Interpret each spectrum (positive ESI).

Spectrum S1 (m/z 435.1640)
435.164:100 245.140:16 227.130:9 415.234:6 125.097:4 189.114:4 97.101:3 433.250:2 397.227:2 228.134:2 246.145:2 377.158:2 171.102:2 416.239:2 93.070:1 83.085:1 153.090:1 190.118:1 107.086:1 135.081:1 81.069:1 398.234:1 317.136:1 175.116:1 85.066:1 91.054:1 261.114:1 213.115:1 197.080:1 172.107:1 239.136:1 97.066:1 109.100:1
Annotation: Tentative composition C20H28NaO9+. Another ion of the same compound would help confirm this. RT 215 s.
Peaks:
- 435.164 precursor
- 317.136 C16H22NaO5+
- 245.140 C12H21O5+
- 227.130 C12H19O4+
- 189.114 C9H17O4+
- 171.102 C9H15O3+
- 153.090 C7H14NaO2+
- 135.081 C9H11O+
- 125.097 C8H13O+
- 107.086 C8H11+
- 97.101 C7H13+
- 93.070 C7H9+
- 83.085 C6H11+

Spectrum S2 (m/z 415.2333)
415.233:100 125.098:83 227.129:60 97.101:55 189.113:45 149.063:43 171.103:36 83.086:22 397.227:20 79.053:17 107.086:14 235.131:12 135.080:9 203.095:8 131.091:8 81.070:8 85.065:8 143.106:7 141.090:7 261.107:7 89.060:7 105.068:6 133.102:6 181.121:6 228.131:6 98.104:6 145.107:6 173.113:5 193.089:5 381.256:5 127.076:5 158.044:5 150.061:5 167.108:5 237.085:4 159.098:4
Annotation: Tentative composition C21H35O8+. RT 216 s.
Peaks:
- 415.233 precursor
- 227.129 C12H19O4+
- 189.113 C9H17O4+
- 181.121 C11H17O2+
- 171.103 C9H15O3+
- 143.106 C8H15O2+
- 141.090 C8H13O2+
- 135.080 C9H11O+
- 133.102 C10H13+
- 127.076 C7H11O2+
- 107.086 C8H11+
- 97.101 C7H13+
- 89.060 C4H9O2+
- 85.065 C5H9O+
- 83.086 C6H11+
- 81.070 C6H9+

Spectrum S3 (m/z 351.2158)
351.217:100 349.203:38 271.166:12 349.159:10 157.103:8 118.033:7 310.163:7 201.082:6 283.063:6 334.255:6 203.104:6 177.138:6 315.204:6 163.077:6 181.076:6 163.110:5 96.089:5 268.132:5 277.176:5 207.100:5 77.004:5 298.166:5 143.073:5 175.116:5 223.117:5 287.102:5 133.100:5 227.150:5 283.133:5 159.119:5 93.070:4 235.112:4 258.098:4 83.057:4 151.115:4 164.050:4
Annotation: Ion formula C18H32NaO5+; adduct and structure open. Another ion of the same compound would help confirm this. RT 220 s.

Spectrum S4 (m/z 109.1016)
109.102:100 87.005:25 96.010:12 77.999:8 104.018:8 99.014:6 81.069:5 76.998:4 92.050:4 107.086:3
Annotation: Ion formula C8H13+; adduct and structure open. A better scan would help confirm this. RT 226 s.

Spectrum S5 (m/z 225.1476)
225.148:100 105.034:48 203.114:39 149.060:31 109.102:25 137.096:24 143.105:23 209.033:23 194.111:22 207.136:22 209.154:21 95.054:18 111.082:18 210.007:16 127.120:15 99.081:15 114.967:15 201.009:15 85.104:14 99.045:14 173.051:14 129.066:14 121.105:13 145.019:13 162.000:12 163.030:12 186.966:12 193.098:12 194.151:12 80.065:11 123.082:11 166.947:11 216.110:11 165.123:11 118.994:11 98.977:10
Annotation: Precursor loses H2O to 207.136. Fragments with one fitting formula: 109.102 C8H13+. RT 226 s.

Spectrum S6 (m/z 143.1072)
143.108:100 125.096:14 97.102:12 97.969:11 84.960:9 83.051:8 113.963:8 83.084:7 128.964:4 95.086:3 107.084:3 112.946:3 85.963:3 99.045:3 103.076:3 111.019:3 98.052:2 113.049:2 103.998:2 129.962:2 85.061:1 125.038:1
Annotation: Ion formula C8H15O2+; adduct and structure open. RT 226 s.

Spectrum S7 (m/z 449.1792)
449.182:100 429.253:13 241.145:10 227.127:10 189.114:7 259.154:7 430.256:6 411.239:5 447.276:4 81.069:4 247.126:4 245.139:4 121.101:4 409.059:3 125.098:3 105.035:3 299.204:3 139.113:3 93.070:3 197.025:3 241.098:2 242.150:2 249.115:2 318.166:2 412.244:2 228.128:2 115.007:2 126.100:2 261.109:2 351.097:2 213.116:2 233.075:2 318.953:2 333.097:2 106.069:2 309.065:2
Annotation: Tentative composition C21H30NaO9+. A better scan would help confirm this. RT 228 s.

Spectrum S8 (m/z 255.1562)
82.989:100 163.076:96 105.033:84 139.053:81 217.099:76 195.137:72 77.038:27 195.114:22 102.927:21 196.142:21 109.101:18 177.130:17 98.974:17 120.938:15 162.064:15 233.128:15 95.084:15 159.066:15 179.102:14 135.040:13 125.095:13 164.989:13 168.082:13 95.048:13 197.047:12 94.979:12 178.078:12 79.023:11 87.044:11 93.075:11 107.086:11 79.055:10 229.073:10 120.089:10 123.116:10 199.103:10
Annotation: Tentative composition C12H24NaO4+. A better scan would help confirm this. RT 229 s.

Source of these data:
Sample origin: Homo sapiens
MS platform: maXis
Sample: recent antibiotic use: <1 week; extract: ethanol extraction; material: stool
Study: CMI - UVA Fecal Metabolomics 10.11.2018
